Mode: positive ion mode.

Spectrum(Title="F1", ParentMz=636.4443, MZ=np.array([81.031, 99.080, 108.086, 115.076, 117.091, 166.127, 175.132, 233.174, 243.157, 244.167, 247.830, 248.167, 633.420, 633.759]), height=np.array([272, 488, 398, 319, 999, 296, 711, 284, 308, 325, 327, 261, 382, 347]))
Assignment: By mass alone: 117.091 C6H13O2+, 99.080 C6H11O+. Retention time: 9.0 min.

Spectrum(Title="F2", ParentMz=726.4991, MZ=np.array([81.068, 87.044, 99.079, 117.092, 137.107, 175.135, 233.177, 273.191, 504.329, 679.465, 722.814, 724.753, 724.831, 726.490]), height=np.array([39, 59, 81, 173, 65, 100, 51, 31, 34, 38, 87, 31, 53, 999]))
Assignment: By mass alone: 137.107 C8H13N2+, 87.044 C4H7O2+. Retention time: 9.2 min.

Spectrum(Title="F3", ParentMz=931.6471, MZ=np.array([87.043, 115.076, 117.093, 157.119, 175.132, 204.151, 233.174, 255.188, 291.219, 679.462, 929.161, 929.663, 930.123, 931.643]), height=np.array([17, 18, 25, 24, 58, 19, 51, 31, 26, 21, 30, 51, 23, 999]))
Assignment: By mass alone: 115.076 C6H11O2+. Retention time: 9.1 min.

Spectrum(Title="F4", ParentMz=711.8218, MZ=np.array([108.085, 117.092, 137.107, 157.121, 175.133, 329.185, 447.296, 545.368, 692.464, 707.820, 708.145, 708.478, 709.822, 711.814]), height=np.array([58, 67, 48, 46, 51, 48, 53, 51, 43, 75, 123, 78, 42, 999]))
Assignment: By mass alone: 137.107 C8H13N2+, 117.092 C6H13O2+. Retention time: 9.2 min.

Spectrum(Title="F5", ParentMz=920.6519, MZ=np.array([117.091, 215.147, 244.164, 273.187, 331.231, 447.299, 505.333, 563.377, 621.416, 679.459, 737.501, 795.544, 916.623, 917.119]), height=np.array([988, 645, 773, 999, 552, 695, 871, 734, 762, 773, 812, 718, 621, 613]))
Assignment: By mass alone: 117.091 C6H13O2+. Retention time: 9.1 min.

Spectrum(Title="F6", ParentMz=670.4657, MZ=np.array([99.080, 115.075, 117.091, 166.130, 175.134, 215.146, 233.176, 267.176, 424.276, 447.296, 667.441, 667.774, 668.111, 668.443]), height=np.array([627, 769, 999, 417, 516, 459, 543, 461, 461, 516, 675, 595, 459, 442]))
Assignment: By mass alone: 115.075 C6H11O2+, 99.080 C6H11O+. Retention time: 9.2 min.

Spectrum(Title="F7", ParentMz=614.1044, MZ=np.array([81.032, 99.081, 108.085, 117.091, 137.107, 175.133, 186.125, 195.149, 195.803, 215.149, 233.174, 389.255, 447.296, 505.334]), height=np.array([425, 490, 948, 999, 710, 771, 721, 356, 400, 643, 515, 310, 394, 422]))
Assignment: By mass alone: 137.107 C8H13N2+, 117.091 C6H13O2+. Retention time: 9.1 min.

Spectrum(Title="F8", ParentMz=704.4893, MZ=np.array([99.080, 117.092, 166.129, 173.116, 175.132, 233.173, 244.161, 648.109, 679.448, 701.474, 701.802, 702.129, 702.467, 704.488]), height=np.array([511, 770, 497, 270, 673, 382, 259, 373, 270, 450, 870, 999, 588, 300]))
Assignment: By mass alone: 99.080 C6H11O+. Retention time: 9.3 min.

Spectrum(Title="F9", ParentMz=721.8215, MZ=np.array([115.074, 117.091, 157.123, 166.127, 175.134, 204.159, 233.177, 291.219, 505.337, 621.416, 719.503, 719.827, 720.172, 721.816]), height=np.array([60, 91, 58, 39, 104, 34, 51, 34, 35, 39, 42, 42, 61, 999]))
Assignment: By mass alone: 117.091 C6H13O2+. Retention time: 9.0 min.

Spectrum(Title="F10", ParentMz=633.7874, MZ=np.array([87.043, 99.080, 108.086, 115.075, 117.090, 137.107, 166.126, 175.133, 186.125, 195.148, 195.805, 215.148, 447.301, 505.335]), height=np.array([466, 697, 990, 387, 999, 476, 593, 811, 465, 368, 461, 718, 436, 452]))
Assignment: By mass alone: 137.107 C8H13N2+, 115.075 C6H11O2+, 87.043 C4H7O2+. Retention time: 9.3 min.

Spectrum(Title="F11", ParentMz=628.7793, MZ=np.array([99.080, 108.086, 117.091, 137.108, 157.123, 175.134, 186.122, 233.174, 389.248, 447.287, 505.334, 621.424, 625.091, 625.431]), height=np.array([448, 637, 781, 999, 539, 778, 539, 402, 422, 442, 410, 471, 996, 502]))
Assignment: By mass alone: 137.108 C8H13N2+, 117.091 C6H13O2+. Retention time: 9.0 min.

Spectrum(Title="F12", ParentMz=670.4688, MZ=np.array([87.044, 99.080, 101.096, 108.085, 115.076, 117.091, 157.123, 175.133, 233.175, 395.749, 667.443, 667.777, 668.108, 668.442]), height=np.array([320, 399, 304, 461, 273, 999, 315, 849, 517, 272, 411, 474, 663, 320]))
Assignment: By mass alone: 117.091 C6H13O2+, 101.096 C6H13O+, 87.044 C4H7O2+. Retention time: 9.1 min.

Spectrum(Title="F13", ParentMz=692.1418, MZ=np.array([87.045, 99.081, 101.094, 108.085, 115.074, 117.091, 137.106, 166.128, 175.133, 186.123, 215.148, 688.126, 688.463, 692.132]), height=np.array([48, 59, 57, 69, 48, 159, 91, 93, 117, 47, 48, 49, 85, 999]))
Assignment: By mass alone: 137.106 C8H13N2+, 117.091 C6H13O2+. Retention time: 9.1 min.

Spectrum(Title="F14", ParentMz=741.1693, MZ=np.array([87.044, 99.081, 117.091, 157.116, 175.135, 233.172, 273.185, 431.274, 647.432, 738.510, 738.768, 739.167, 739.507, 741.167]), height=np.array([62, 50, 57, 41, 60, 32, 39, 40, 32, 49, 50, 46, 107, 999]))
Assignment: By mass alone: 87.044 C4H7O2+. Retention time: 9.2 min.

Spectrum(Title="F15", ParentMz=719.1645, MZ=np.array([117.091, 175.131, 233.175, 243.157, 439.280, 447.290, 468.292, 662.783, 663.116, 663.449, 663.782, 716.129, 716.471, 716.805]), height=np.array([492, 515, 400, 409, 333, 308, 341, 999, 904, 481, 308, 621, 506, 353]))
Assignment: Tentative composition C36H31O16+. A better scan would help confirm this. Some main peaks are unassigned, so the spectrum may be mixed. Retention time: 9.3 min.

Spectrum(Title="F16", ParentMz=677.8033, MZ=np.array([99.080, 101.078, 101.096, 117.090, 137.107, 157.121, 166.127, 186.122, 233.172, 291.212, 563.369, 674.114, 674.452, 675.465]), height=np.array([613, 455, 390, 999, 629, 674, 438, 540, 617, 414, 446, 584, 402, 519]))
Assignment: By mass alone: 137.107 C8H13N2+, 101.096 C6H13O+. Retention time: 9.1 min.

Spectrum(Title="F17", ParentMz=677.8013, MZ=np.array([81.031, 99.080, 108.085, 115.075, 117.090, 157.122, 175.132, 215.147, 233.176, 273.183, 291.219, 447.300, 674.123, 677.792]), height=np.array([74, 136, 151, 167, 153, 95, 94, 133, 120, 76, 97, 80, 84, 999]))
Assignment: By mass alone: 115.075 C6H11O2+. Retention time: 9.1 min.

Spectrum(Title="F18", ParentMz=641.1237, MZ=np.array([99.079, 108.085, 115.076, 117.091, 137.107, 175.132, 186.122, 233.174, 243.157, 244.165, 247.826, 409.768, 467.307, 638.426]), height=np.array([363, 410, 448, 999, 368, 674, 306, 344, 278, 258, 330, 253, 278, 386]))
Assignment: By mass alone: 137.107 C8H13N2+, 115.076 C6H11O2+. Retention time: 9.3 min.

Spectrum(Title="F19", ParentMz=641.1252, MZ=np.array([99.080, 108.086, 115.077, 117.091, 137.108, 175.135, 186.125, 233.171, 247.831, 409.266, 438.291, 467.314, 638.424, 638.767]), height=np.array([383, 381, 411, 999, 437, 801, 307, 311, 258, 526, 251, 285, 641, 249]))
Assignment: By mass alone: 137.108 C8H13N2+, 117.091 C6H13O2+, 99.080 C6H11O+. Retention time: 9.2 min.

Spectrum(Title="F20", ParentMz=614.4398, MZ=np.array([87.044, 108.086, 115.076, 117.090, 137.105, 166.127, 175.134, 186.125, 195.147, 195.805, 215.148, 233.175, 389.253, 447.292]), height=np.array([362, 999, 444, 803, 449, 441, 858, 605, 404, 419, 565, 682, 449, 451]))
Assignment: By mass alone: 115.076 C6H11O2+, 87.044 C4H7O2+. Retention time: 9.1 min.

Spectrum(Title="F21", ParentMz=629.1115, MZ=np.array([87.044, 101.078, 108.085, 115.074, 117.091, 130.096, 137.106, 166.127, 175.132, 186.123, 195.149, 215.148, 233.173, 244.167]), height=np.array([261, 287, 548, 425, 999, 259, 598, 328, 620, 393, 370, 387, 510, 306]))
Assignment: By mass alone: 87.044 C4H7O2+. Retention time: 9.0 min.

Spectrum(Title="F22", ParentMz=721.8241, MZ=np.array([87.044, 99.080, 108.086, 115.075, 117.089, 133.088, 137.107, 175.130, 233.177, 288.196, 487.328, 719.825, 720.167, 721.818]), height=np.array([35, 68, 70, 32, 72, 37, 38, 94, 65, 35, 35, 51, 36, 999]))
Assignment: By mass alone: 137.107 C8H13N2+, 115.075 C6H11O2+, 87.044 C4H7O2+. Retention time: 9.0 min.

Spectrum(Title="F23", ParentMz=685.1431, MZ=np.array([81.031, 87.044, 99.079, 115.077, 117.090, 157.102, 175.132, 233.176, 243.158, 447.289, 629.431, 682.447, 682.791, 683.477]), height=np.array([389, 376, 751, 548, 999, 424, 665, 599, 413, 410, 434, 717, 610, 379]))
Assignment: By mass alone: 157.102 C12H13+, 87.044 C4H7O2+. Retention time: 9.1 min.

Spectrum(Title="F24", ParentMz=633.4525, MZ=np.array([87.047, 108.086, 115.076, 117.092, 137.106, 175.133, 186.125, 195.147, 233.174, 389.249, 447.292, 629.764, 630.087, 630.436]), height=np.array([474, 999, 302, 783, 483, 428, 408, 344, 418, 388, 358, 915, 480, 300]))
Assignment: By mass alone: 117.092 C6H13O2+, 115.076 C6H11O2+. Retention time: 9.3 min.

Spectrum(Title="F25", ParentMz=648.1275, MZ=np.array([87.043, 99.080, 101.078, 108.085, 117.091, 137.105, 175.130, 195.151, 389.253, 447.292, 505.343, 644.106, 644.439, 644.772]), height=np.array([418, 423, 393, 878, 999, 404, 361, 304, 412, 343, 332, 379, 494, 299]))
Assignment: By mass alone: 117.091 C6H13O2+, 87.043 C4H7O2+. Retention time: 9.2 min.

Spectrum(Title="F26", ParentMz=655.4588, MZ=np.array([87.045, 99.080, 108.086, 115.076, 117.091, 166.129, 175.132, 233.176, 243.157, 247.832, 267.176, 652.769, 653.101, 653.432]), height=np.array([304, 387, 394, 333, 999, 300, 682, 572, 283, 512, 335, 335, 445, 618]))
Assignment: By mass alone: 117.091 C6H13O2+, 115.076 C6H11O2+. Retention time: 9.2 min.

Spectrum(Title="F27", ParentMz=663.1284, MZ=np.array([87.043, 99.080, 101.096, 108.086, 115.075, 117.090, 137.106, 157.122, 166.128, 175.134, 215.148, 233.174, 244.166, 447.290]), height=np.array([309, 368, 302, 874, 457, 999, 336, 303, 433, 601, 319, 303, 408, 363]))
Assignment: By mass alone: 115.075 C6H11O2+, 101.096 C6H13O+, 99.080 C6H11O+. Retention time: 9.2 min.

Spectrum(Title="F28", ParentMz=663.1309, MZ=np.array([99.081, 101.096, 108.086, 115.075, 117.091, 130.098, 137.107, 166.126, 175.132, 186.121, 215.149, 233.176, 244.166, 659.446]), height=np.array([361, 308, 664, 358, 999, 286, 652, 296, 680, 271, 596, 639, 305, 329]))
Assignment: By mass alone: 137.107 C8H13N2+, 115.075 C6H11O2+, 101.096 C6H13O+. Retention time: 9.2 min.

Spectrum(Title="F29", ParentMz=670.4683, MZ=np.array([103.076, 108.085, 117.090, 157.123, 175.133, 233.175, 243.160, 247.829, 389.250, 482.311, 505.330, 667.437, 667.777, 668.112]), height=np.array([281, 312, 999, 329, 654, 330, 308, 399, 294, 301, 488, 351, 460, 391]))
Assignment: By mass alone: 157.123 C9H17O2+, 103.076 C5H11O2+. Retention time: 9.2 min.
